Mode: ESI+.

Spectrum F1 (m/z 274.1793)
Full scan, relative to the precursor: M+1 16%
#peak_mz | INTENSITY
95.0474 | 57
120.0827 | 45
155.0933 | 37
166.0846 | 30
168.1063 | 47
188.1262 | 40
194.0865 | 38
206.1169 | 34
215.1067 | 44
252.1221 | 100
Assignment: Losses from the precursor: C3H9N to 215.1067, C5H8 to 206.1169. RT 18.3 min. Collision energy 15.

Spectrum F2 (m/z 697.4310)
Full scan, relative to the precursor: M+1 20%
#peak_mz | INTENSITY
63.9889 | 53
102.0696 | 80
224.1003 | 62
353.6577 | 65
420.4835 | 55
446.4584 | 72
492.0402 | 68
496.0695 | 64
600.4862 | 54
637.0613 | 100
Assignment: Likely multiply charged ion. Another ion of the same compound would help confirm this. RT 19.2 min. Collision energy 15.

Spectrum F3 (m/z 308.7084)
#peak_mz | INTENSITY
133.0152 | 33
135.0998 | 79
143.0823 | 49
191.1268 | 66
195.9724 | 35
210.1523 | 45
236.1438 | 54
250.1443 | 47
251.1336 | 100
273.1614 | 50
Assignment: Unassigned. The spectrum may be mixed. RT 18.3 min. Collision energy 15.

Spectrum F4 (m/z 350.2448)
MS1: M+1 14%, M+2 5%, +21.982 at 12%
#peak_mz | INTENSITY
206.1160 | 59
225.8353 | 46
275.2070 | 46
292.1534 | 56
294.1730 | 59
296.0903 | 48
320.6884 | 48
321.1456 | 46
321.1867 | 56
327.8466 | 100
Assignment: No annotation. RT 19.1 min. Collision energy 15.

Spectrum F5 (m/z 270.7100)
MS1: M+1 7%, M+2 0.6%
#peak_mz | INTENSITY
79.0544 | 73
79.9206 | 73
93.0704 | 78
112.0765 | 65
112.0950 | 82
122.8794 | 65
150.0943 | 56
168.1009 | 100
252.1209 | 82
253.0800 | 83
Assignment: Unassigned. RT 18.4 min. Collision energy 15.

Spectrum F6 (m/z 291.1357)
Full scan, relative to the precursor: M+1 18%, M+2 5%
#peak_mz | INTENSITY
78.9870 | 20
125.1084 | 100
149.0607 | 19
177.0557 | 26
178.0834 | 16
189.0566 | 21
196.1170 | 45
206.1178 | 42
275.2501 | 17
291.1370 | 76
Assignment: Candidate ion formulas, none certain: C12H23N2O4S+ (83% of fragment height). Small ions: 125.1084 C7H13N2+. RT 19.3 min. Collision energy 15.

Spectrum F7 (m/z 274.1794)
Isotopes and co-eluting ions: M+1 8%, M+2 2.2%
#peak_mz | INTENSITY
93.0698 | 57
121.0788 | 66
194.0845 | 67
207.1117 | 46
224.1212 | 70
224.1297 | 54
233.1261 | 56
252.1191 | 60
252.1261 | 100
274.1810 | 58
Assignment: No confident match or formula. RT 17.6 min. Collision energy 15.

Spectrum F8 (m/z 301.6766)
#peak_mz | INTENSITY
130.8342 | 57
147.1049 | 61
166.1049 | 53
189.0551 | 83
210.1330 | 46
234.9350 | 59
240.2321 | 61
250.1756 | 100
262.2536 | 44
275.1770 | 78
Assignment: Likely multiply charged ion. Another ion of the same compound would help confirm this. The spectrum may be mixed. RT 18.3 min. Collision energy 15.

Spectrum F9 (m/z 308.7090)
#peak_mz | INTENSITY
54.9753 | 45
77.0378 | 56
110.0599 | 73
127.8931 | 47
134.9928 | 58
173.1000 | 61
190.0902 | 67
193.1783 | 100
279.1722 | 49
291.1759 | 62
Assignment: Unknown. The spectrum may be mixed. RT 19.2 min. Collision energy 15.

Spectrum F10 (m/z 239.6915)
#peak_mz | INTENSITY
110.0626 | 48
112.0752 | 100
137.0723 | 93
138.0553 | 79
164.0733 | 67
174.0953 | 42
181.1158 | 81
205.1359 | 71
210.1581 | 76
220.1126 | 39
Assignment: Unknown. RT 19.0 min. Collision energy 15.

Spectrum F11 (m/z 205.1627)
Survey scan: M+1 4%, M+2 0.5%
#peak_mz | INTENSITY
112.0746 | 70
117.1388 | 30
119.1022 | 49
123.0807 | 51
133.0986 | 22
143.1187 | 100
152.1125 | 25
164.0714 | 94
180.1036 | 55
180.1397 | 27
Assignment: No confident match or formula. RT 18.8 min. Collision energy 15.

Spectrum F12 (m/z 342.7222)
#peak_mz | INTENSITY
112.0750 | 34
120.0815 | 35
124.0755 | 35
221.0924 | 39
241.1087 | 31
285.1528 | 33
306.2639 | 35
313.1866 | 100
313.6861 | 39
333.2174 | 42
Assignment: No annotation. The spectrum may be mixed. RT 18.1 min. Collision energy 15.

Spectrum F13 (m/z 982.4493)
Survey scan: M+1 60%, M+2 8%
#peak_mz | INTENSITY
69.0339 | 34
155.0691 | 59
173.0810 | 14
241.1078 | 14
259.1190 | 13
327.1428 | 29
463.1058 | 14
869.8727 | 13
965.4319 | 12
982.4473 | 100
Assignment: Tentative composition C44H72NO23+. A better scan would help confirm this. RT 18.4 min. Collision energy 15.
Assigned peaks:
  982.4473 = precursor
  327.1428 = C16H23O7+
  241.1078 = C12H17O5+
  173.0810 = C8H13O4+
  155.0691 = C8H11O3+
  69.0339 = C4H5O+

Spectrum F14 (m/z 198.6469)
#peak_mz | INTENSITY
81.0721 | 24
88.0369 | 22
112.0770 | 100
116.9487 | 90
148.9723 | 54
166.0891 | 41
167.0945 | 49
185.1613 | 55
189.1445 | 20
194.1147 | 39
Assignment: Unknown. RT 18.8 min. Collision energy 15.

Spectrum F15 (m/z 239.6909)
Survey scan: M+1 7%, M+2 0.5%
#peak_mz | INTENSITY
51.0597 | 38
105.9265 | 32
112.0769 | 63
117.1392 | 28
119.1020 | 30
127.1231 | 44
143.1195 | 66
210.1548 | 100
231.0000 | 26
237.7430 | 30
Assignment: Unassigned. RT 18.7 min. Collision energy 15.

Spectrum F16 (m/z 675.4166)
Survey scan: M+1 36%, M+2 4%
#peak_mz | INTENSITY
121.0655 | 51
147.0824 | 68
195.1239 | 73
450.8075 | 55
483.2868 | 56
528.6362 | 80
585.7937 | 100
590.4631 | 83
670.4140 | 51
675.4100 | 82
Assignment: Likely multiply charged ion. Another ion of the same compound would help confirm this. RT 19.3 min. Collision energy 15.

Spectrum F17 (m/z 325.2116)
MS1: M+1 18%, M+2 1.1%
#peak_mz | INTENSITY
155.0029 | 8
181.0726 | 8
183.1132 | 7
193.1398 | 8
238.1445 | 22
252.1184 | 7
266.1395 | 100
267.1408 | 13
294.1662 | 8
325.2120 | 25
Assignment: Candidate ion formulas, none certain: C17H29N2O4+ (65% of fragment height). Losses from the precursor: C3H9N to 266.1395. RT 17.7 min. Collision energy 15.

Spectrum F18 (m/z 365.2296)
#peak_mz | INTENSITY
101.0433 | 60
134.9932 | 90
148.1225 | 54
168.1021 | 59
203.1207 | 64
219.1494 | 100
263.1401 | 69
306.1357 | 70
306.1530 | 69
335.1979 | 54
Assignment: Likely multiply charged ion. Another ion of the same compound would help confirm this. The spectrum may be mixed. RT 18.2 min. Collision energy 15.

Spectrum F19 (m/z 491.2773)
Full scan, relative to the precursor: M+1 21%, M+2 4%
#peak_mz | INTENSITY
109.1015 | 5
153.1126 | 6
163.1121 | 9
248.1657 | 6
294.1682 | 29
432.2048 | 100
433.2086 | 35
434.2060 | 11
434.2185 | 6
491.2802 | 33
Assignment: Losses from the precursor: C3H9N to 432.2048. Small ions: 109.1015 C8H13+. RT 18.4 min. Collision energy 15.

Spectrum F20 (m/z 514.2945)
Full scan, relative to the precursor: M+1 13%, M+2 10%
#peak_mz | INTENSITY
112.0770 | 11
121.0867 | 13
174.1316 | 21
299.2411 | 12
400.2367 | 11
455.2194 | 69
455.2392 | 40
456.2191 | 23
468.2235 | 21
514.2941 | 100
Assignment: Losses from the precursor: C3H9N to 455.2194. Small ions: 112.0770 C6H10NO+. RT 18.9 min. Collision energy 15.

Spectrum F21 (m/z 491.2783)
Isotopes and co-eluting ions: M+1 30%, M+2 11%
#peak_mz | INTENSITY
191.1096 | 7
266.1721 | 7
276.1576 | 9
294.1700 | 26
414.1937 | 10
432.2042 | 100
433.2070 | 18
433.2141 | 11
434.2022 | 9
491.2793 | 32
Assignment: Losses from the precursor: C3H9N to 432.2042. RT 19.1 min. Collision energy 15.

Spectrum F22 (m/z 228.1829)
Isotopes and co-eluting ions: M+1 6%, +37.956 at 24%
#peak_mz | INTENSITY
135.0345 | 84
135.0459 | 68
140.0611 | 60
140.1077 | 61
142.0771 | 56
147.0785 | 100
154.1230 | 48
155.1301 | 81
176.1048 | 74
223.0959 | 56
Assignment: No confident match or formula. RT 18.4 min. Collision energy 15.

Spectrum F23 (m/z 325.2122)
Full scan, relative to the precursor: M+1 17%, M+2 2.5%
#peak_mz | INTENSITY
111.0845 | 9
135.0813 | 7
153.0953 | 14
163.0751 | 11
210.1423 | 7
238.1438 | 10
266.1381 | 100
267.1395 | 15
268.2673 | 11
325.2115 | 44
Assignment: Candidate ion formulas, none certain: C17H29N2O4+ (43% of fragment height). Losses from the precursor: C3H9N to 266.1381. RT 18.6 min. Collision energy 15.

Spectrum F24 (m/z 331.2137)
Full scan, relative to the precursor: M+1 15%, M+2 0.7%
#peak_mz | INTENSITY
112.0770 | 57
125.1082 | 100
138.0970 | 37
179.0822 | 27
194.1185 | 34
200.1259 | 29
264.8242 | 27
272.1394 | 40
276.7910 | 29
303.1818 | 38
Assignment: Losses from the precursor: C2H4 to 303.1818, C3H9N to 272.1394. Small ions: 125.1082 C7H13N2+, 112.0770 C6H10NO+. RT 18.6 min. Collision energy 15.

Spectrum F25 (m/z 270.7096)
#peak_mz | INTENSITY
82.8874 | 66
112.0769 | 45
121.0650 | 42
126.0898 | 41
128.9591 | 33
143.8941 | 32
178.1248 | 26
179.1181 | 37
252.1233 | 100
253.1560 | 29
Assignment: Unknown. RT 18.9 min. Collision energy 15.

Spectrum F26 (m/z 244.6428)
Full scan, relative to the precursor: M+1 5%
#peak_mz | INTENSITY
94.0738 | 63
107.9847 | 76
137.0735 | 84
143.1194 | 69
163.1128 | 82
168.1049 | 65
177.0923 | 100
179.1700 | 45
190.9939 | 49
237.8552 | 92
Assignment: Likely multiply charged ion. Another ion of the same compound would help confirm this. RT 18.3 min. Collision energy 15.

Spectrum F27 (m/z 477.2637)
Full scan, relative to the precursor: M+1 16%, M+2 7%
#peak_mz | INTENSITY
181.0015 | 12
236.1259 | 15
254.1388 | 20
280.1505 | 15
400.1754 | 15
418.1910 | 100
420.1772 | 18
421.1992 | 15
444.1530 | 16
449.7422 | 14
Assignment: Losses from the precursor: C4H8 to 421.1992, C3H9N to 418.1910. RT 18.7 min. Collision energy 15.

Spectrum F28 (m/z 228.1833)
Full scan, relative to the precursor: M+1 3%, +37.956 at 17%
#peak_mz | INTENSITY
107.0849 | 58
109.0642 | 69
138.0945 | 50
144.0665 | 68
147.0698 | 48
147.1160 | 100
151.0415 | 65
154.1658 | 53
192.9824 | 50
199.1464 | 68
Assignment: No confident match or formula. RT 18.1 min. Collision energy 15.

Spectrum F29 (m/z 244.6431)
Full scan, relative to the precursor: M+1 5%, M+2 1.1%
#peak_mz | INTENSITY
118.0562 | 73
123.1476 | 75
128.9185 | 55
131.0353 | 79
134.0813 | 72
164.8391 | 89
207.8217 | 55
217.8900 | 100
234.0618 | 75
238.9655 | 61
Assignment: Unassigned. RT 17.6 min. Collision energy 15.

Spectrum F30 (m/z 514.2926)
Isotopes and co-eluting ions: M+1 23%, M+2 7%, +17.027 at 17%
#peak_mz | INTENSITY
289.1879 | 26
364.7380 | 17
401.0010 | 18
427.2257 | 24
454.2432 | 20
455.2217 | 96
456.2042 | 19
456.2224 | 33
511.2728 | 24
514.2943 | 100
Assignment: Losses from the precursor: C3H9N to 455.2217. RT 18.5 min. Collision energy 15.

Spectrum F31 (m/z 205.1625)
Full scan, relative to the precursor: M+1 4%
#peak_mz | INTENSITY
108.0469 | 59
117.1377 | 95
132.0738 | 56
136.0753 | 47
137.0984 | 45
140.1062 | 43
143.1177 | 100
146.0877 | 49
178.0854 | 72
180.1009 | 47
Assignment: Losses from the precursor: C3H9N to 146.0877, C5H8 to 137.0984. RT 18.3 min. Collision energy 15.

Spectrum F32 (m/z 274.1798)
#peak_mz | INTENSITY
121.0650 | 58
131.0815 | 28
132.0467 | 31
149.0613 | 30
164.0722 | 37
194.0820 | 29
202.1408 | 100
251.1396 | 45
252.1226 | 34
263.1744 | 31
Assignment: No annotation. The spectrum may be mixed. RT 19.0 min. Collision energy 15.

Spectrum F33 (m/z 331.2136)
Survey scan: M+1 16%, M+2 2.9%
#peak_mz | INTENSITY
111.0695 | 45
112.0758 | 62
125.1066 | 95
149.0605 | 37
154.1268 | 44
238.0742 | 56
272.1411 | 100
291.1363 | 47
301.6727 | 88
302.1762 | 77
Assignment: Losses from the precursor: C3H9N to 272.1411. RT 17.7 min. Collision energy 15.

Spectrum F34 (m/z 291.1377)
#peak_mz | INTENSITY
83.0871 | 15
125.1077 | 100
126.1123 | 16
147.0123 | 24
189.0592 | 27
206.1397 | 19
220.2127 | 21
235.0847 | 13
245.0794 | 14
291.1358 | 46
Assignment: Small ions: 125.1077 C7H13N2+, 83.0871 C6H11+. RT 18.1 min. Collision energy 15.

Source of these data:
Mass spectrometer: Waters SYNAPT G2-S
